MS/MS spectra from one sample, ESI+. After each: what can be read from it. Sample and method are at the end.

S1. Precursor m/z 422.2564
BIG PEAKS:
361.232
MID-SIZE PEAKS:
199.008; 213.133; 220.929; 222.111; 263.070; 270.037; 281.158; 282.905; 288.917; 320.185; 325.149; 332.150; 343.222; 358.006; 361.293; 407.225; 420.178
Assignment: Tentative composition C21H37NNaO6+. This scan alone may not settle the call. Estimated probability 0.62. Elutes at 249 s.
Peak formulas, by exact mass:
343.222 C20H32NaO3+
361.232 C20H34NaO4+

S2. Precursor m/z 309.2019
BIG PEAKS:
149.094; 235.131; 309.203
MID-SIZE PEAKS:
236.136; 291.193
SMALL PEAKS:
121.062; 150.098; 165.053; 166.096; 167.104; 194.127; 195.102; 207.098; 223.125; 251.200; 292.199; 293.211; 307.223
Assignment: Ion C16H30NaO4+, likely [M+Na]+ of C16H30O4; structure open. Estimated probability 0.86. Elutes at 293 s.
Peak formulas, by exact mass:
149.094 C8H14NaO+
167.104 C8H16NaO2+
207.098 C10H16NaO3+
235.131 C12H20NaO3+
291.193 C16H28NaO3+
309.203 precursor

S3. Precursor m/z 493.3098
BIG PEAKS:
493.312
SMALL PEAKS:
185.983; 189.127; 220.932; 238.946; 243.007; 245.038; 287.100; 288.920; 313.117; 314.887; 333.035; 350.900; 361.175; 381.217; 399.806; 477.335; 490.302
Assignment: The ion is C26H46NaO7+. This ion alone may not settle the call. Elutes at 332 s.

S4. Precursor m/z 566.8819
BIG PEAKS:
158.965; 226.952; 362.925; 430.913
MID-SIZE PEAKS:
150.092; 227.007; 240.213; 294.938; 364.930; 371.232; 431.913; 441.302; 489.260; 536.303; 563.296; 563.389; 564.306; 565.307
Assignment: Likely inorganic or metal-containing ion. This scan alone may not settle the call. Estimated probability 0.74. Elutes at 645 s.

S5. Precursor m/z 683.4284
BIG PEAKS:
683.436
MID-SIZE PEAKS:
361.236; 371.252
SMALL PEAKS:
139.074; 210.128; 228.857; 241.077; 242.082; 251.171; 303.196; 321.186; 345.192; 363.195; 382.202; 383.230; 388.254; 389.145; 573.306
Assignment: Tentative composition C35H64NaO11+. This ion alone may not settle the call. Elutes at 369 s.

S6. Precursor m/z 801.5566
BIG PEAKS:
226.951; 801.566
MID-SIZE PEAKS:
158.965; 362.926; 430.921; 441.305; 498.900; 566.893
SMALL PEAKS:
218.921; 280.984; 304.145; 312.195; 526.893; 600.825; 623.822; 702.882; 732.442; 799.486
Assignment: Tentative composition C42H83NaO10P+. This ion alone may not settle the call. Much of the strong signal is not assigned to this ion. Elutes at 681 s.

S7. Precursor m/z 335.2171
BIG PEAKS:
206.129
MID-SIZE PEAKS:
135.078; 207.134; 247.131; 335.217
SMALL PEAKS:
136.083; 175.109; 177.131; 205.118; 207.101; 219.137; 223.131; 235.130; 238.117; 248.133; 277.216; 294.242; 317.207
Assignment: Ion C18H32NaO4+, likely [M+Na]+ of C18H32O4; structure open. Estimated probability 0.73. Elutes at 345 s.
Peak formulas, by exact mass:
135.078 C7H12NaO+
219.137 C12H20NaO2+
235.130 C12H20NaO3+
247.131 C13H20NaO3+
317.207 C18H30NaO3+
335.217 precursor

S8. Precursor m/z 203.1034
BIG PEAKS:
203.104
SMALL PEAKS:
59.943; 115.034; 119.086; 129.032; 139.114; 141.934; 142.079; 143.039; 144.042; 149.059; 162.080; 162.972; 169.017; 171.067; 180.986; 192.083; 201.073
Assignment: Tentative composition C11H16NaO2+. This ion alone may not settle the call. Elutes at 195 s.

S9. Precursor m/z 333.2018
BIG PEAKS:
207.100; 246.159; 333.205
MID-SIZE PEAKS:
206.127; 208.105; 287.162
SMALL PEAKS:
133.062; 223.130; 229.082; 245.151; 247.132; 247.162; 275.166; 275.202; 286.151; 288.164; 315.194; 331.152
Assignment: Tentative composition C18H30NaO4+. Estimated probability 0.53. Elutes at 300 s.
Peak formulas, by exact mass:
133.062 C7H10NaO+
223.130 C11H20NaO3+
275.202 C18H27O2+
287.162 C16H24NaO3+
315.194 C18H28NaO3+
333.205 precursor
Possible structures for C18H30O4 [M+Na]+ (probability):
6% CCC(C)C(=O)CC=CCC1CC1CC(O)C(CC)C(=O)O
5% ketomycolic acid type-3 (XIII'), CCC(C)C(=O)CC1CC1CC=CCC(O)C(CC)C(=O)O
89% other

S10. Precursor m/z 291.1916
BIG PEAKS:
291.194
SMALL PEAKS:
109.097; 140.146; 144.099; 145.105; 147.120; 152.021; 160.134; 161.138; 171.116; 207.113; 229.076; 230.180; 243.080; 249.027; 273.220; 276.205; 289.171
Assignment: Tentative composition C16H28NaO3+. This ion alone may not settle the call. Elutes at 284 s.

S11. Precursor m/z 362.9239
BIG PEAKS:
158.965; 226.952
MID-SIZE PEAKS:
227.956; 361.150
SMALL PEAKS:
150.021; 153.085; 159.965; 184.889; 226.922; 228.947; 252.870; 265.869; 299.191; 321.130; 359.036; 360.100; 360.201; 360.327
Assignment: Likely inorganic or metal-containing ion. Estimated probability 0.80. Elutes at 650 s.

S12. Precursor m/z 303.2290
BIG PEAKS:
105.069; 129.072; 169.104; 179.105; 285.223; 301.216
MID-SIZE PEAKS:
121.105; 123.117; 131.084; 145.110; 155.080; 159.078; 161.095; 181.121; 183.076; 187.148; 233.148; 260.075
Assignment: Tentative composition C20H31O2+. Elutes at 336 s.

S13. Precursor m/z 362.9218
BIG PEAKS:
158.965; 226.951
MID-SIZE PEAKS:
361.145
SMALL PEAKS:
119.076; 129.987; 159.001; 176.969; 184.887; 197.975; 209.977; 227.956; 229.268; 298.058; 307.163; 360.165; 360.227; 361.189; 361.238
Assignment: Likely inorganic or metal-containing ion. Estimated probability 0.80. Elutes at 682 s.

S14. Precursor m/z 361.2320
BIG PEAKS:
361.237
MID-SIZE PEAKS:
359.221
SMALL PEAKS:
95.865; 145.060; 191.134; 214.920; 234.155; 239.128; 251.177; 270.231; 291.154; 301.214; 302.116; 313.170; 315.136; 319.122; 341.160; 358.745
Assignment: Tentative composition C20H34NaO4+. This scan alone may not settle the call. Elutes at 313 s.

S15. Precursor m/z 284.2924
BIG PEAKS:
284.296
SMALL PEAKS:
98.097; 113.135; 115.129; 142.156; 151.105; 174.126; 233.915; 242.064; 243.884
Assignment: Tentative composition C18H38NO+. This scan alone may not settle the call. Elutes at 617 s.

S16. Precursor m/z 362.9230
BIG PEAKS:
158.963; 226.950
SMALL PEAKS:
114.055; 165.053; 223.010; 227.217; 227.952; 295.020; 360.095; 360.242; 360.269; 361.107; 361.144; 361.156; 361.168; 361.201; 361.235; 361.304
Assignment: Likely inorganic or metal-containing ion. Estimated probability 0.80. Elutes at 713 s.

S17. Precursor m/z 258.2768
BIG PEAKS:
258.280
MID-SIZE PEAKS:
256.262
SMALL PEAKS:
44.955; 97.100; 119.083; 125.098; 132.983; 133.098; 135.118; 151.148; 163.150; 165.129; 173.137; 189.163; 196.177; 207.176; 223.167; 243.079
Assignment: Tentative composition C16H36NO+. This scan alone may not settle the call. Elutes at 332 s.

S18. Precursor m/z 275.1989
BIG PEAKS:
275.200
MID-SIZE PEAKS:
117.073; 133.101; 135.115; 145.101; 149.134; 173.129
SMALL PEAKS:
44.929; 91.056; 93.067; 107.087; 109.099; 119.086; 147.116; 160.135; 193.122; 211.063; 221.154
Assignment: Tentative composition C18H27O2+. Estimated probability 0.59. Elutes at 299 s.
Peak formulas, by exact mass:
91.056 C7H7+
107.087 C8H11+
109.099 C8H13+
119.086 C9H11+
133.101 C10H13+
135.115 C10H15+
145.101 C11H13+
147.116 C11H15+
149.134 C11H17+
193.122 C12H17O2+
221.154 C14H21O2+
275.200 precursor

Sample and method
Organism or sample type: Cyanobacteria
MS platform: maXis
Preparation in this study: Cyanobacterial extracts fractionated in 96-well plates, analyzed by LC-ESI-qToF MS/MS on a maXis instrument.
Method: LC-ESI-qToF MS/MS, maXis
Title: Cyanobacteria
